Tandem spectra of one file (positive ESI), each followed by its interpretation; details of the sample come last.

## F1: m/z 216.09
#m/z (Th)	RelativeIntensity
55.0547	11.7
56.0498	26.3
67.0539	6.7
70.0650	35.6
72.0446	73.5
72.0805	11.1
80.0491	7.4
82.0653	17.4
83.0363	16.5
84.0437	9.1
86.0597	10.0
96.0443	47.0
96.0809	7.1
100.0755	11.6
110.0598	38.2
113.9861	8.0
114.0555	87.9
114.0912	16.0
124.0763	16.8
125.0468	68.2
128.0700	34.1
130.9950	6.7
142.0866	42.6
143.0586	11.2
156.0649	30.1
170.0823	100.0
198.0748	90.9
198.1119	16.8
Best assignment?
By mass alone: 114.0912 C6H12NO+, 110.0598 C6H8NO+, 100.0755 C5H10NO+, 96.0809 C6H10N+, 96.0443 C5H6NO+, 86.0597 C4H8NO+, 82.0653 C5H8N+, 80.0491 C5H6N+, 72.0805 C4H10N+, 72.0446 C3H6NO+, 70.0650 C4H8N+, 67.0539 C5H7+, 56.0498 C3H6N+, 55.0547 C4H7+. Possible markers: 70.0650 (proline immonium). Elutes at 449 s.

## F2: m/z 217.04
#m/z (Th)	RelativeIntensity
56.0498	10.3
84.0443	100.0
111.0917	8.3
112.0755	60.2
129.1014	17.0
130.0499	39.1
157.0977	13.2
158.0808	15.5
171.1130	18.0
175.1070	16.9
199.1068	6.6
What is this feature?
By mass alone: 130.0499 C5H8NO3+, 84.0443 C4H6NO+, 56.0498 C3H6N+. Possible markers: 84.0443 (glutamate or glutamine fragment). Elutes at 448 s.

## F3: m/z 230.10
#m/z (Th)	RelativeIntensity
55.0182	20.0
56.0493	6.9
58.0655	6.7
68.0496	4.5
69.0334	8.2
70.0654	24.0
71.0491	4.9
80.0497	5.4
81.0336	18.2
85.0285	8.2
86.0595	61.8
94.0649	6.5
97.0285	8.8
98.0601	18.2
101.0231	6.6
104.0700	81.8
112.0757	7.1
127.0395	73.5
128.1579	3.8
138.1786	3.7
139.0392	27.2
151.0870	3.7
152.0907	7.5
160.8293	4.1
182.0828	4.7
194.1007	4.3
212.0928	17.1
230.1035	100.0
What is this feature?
By mass alone: 94.0649 C6H8N+, 86.0595 C4H8NO+, 80.0497 C5H6N+, 71.0491 C4H7O+, 70.0654 C4H8N+, 68.0496 C4H6N+, 58.0655 C3H8N+, 56.0493 C3H6N+. Possible markers: 70.0654 (proline immonium). Elutes at 447 s.

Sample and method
Sample origin: Homo sapiens
Acquired on: Q Exactive
Preparation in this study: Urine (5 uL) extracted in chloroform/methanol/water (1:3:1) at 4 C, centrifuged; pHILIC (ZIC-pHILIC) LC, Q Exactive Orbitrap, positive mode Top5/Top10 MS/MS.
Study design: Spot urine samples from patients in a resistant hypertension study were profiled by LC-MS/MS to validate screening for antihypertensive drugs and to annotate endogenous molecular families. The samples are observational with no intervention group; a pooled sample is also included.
Extract: chloroform/methanol/water (1:3:1)
Method: pHILIC, Q Exactive, positive mode MS/MS
Smoking: NonSmoker
Clinical group: resistant hypertension patients
Material: urine
Study: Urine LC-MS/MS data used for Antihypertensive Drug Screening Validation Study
